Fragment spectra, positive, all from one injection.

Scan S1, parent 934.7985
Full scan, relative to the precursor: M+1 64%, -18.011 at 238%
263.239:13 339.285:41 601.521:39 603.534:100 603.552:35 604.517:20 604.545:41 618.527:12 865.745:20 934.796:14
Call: Ion formula probably C57H108NO8+. Retention time: 445 s. Collision energy 20.
Assigned peaks: 604.517: C34H70NO7+; 603.534: C39H71O4+; 601.521: C39H69O4+; 263.239: C18H31O+

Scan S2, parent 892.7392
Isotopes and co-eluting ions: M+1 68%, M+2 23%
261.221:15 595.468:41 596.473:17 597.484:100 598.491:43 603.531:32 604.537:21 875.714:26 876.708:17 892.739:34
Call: Composition C57H98NO6+; not identified further. Retention time: 448 s. Collision energy 20.
Assigned peaks: 892.739: C57H98NO6+ (precursor); 876.708: C56H94NO6+ loss of CH4; 875.714: C57H95O6+ loss of NH3; 604.537: C38H70NO4+; 598.491: C38H64NO4+; 261.221: C18H29O+

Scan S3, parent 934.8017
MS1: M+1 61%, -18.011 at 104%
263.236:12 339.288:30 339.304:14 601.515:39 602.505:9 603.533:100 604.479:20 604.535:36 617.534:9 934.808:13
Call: Ion formula probably C57H108NO8+. A better scan would help confirm this. Retention time: 449 s. Collision energy 20.
Assigned peaks: 934.808: C57H108NO8+ (precursor); 617.534: C36H73O7+; 604.479: C33H66NO8+; 603.533: C39H71O4+; 602.505: C34H68NO7+; 339.304: C25H39+; 263.236: C18H31O+

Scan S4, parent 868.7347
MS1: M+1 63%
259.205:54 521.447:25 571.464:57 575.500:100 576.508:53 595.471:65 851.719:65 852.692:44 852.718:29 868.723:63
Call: Composition C55H98NO6+; not identified further. Retention time: 453 s. Collision energy 20.
Assigned peaks: 852.718: C54H94NO6+ loss of CH4; 851.719: C55H95O6+ loss of NH3; 595.471: C39H63O4+; 259.205: C18H27O+

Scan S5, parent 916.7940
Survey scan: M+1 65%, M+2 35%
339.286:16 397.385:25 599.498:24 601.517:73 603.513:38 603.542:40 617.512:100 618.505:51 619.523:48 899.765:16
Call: Ion formula probably C57H106NO7+. Likely class: Glycerolipids. Retention time: 450 s. Collision energy 20.
Assigned peaks: 617.512: C39H69O5+; 603.542: C39H71O4+; 601.517: C39H69O4+; 397.385: C29H49+

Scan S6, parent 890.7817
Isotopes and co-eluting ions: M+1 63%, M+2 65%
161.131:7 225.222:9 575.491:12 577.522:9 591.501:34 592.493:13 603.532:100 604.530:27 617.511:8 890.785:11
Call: Composition C55H104NO7+; not identified further. Likely class: Glycerolipids. A better scan would help confirm this. Retention time: 453 s. Collision energy 20.
Assigned peaks: 890.785: C55H104NO7+ (precursor); 617.511: C39H69O5+; 604.530: C38H70NO4+; 603.532: C39H71O4+; 592.493: C36H66NO5+; 591.501: C37H67O5+; 577.522: C37H69O4+; 575.491: C33H67O7+; 225.222: C15H29O+

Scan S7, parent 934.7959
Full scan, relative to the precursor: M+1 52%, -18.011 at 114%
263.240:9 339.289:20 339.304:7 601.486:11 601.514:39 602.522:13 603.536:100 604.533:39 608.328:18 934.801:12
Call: Composition C57H108NO8+; not identified further. A better scan would help confirm this. Retention time: 448 s. Collision energy 20.
Assigned peaks: 934.801: C57H108NO8+ (precursor); 604.533: C38H70NO4+; 603.536: C39H71O4+; 602.522: C38H68NO4+; 339.304: C25H39+; 339.289: C21H39O3+; 263.240: C18H31O+

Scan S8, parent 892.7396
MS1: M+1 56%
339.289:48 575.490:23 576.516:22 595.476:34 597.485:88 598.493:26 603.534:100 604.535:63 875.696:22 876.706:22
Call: Ion formula probably C57H98NO6+. Retention time: 450 s. Collision energy 20.
Assigned peaks: 876.706: C56H94NO6+ loss of CH4; 604.535: C38H70NO4+; 603.534: C39H71O4+; 597.485: C39H65O4+; 595.476: C39H63O4+; 576.516: C40H66NO+; 575.490: C40H63O2+; 339.289: C21H39O3+

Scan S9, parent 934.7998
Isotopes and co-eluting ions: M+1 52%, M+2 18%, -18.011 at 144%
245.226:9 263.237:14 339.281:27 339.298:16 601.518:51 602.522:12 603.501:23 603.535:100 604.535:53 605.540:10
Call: Ion formula probably C57H108NO8+. Retention time: 447 s. Collision energy 20.
Assigned peaks: 604.535: C38H70NO4+; 603.535: C39H71O4+; 603.501: C38H67O5+; 601.518: C39H69O4+; 263.237: C18H31O+; 245.226: C18H29+

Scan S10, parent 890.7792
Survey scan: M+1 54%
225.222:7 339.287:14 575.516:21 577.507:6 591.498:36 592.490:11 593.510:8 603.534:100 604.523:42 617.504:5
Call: Ion formula probably C55H104NO7+. Retention time: 452 s. Collision energy 20.
Assigned peaks: 604.523: C34H70NO7+; 603.534: C39H71O4+; 591.498: C37H67O5+; 577.507: C33H69O7+; 225.222: C15H29O+

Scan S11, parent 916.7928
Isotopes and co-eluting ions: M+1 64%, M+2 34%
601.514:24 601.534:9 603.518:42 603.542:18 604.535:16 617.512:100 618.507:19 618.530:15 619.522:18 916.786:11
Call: Ion formula probably C57H106NO7+. Retention time: 448 s. Collision energy 20.
Assigned peaks: 618.530: C35H72NO7+; 618.507: C38H68NO5+; 617.512: C39H69O5+; 604.535: C38H70NO4+; 603.542: C39H71O4+; 603.518: C35H71O7+

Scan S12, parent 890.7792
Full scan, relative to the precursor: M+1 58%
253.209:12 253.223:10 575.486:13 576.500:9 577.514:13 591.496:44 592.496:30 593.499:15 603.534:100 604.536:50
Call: Composition C55H104NO7+; not identified further. Likely class: Glycerolipids. A better scan would help confirm this. Retention time: 454 s. Collision energy 20.
Assigned peaks: 604.536: C38H70NO4+; 603.534: C39H71O4+; 592.496: C36H66NO5+; 591.496: C37H67O5+; 576.500: C36H66NO4+; 575.486: C33H67O7+

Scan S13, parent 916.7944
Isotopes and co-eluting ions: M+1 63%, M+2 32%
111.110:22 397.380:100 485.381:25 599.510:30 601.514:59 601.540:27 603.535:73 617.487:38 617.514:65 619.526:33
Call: Ion formula probably C57H106NO7+. Retention time: 453 s. Collision energy 20.
Assigned peaks: 617.514: C39H69O5+; 603.535: C39H71O4+; 601.540: C36H73O6+; 599.510: C39H67O4+; 485.381: C35H49O+

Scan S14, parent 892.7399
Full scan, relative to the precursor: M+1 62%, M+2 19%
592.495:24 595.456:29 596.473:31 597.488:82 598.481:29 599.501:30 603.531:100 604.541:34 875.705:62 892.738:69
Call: Ion formula probably C57H98NO6+. Retention time: 444 s. Collision energy 20.
Assigned peaks: 892.738: C57H98NO6+ (precursor); 599.501: C39H67O4+; 598.481: C38H64NO4+; 597.488: C39H65O4+; 596.473: C38H62NO4+; 592.495: C36H66NO5+

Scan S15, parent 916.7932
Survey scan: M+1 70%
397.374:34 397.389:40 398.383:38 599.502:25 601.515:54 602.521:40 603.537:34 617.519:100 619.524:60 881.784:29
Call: Ion formula probably C57H106NO7+. Retention time: 451 s. Collision energy 20.
Assigned peaks: 617.519: C39H69O5+; 603.537: C39H71O4+; 602.521: C38H68NO4+; 599.502: C39H67O4+; 398.383: C28H48N+

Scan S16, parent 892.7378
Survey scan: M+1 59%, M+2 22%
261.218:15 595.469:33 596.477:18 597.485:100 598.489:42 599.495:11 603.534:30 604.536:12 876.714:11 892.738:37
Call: Composition C57H98NO6+; not identified further. Retention time: 446 s. Collision energy 20.

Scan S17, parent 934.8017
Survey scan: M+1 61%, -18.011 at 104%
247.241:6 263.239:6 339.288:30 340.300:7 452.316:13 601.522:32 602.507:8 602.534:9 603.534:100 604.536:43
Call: Ion formula probably C57H108NO8+. Retention time: 449 s. Collision energy 20.
Assigned peaks: 603.534: C39H71O4+; 602.534: C35H72NO6+; 602.507: C34H68NO7+; 601.522: C39H69O4+; 452.316: C29H42NO3+; 340.300: C24H38N+; 339.288: C21H39O3+; 263.239: C18H31O+; 247.241: C18H31+

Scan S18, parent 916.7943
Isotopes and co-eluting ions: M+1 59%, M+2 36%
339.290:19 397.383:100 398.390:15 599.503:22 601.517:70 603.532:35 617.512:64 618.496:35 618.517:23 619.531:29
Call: Ion formula probably C57H106NO7+. Retention time: 452 s. Collision energy 20.
Assigned peaks: 619.531: C39H71O5+; 617.512: C39H69O5+; 601.517: C39H69O4+; 599.503: C39H67O4+; 397.383: C29H49+; 339.290: C21H39O3+

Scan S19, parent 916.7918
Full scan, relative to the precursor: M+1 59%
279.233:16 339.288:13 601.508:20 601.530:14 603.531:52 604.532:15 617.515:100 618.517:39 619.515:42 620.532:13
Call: Ion formula probably C57H106NO7+. Likely class: Glycerolipids. Retention time: 444 s. Collision energy 20.
Assigned peaks: 620.532: C38H70NO5+; 617.515: C39H69O5+; 601.508: C35H69O7+; 339.288: C21H39O3+; 279.233: C18H31O2+

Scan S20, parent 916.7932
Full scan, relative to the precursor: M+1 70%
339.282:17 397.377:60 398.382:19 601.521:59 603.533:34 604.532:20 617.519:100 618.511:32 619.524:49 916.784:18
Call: Ion formula probably C57H106NO7+. Retention time: 451 s. Collision energy 20.
Assigned peaks: 618.511: C38H68NO5+; 617.519: C39H69O5+; 604.532: C38H70NO4+; 603.533: C39H71O4+; 601.521: C39H69O4+

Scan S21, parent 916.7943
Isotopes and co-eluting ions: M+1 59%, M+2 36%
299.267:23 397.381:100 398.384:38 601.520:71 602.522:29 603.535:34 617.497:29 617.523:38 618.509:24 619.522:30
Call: Ion formula probably C57H106NO7+. Retention time: 452 s. Collision energy 20.
Assigned peaks: 618.509: C38H68NO5+; 603.535: C39H71O4+; 601.520: C39H69O4+; 397.381: C29H49+

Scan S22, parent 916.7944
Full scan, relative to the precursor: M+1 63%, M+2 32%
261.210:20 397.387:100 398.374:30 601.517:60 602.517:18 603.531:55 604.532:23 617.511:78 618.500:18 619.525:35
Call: Ion formula probably C57H106NO7+. Retention time: 453 s. Collision energy 20.
Assigned peaks: 602.517: C38H68NO4+; 601.517: C39H69O4+; 397.387: C29H49+

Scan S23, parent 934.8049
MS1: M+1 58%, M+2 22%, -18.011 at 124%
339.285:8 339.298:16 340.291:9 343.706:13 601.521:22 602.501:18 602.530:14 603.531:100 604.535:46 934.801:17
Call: Ion formula probably C57H108NO8+. Retention time: 450 s. Collision energy 20.

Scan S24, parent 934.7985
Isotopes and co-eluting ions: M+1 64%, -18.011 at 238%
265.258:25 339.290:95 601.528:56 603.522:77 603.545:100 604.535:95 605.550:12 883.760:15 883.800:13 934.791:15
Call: Composition C57H108NO8+; not identified further. A better scan would help confirm this. Retention time: 445 s. Collision energy 20.
Assigned peaks: 605.550: C39H73O4+; 604.535: C38H70NO4+; 603.522: C35H71O7+; 339.290: C21H39O3+

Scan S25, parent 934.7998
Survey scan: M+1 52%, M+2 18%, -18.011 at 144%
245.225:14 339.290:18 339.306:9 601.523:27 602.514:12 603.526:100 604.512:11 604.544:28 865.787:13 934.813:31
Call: Ion C57H108NO8+, likely [M+NH4]+ of C57H104O8; structure open. A better scan would help confirm this. Retention time: 446 s. Collision energy 20.
Assigned peaks: 934.813: C57H108NO8+ (precursor); 865.787: C54H105O7+ loss of C3H3NO; 603.526: C35H71O7+; 602.514: C38H68NO4+; 601.523: C39H69O4+; 339.306: C25H39+; 339.290: C21H39O3+; 245.225: C18H29+

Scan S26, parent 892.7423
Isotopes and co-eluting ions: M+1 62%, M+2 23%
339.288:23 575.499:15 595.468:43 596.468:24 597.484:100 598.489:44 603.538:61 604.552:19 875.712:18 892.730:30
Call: Composition C57H98NO6+; not identified further. Retention time: 449 s. Collision energy 20.
Assigned peaks: 875.712: C57H95O6+ loss of NH3; 603.538: C39H71O4+; 596.468: C38H62NO4+

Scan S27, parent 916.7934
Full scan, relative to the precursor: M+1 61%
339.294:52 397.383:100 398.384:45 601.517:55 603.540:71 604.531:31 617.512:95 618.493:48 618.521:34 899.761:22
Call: Ion formula probably C57H106NO7+. Retention time: 454 s. Collision energy 20.
Assigned peaks: 617.512: C39H69O5+; 604.531: C38H70NO4+; 603.540: C39H71O4+; 601.517: C39H69O4+; 397.383: C29H49+

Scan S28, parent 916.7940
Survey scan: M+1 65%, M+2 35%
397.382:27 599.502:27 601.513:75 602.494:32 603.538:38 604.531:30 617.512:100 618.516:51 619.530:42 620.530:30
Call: Ion formula probably C57H106NO7+. Likely class: Glycerolipids. Retention time: 450 s. Collision energy 20.
Assigned peaks: 620.530: C38H70NO5+; 619.530: C39H71O5+; 618.516: C38H68NO5+; 617.512: C39H69O5+; 604.531: C38H70NO4+; 603.538: C39H71O4+; 601.513: C35H69O7+; 599.502: C39H67O4+; 397.382: C29H49+

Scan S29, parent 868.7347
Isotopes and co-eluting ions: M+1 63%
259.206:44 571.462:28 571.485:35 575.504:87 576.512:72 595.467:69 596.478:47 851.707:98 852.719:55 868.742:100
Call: Composition C55H98NO6+; not identified further. Likely class: Glycerolipids. Retention time: 453 s. Collision energy 20.
Assigned peaks: 868.742: C55H98NO6+ (precursor); 852.719: C54H94NO6+ loss of CH4; 576.512: C40H66NO+; 575.504: C37H67O4+; 259.206: C18H27O+

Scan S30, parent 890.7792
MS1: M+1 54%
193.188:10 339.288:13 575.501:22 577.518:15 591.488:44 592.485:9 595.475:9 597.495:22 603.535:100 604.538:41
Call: Ion formula probably C55H104NO7+. Retention time: 452 s. Collision energy 20.
Assigned peaks: 603.535: C39H71O4+; 577.518: C37H69O4+; 339.288: C21H39O3+

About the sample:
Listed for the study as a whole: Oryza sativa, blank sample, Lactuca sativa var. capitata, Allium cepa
Acquired on: Waters Xevo G2 Q-Tof
Sample: organism: Glehnia littoralis; tissue: flower bud, flower
Project: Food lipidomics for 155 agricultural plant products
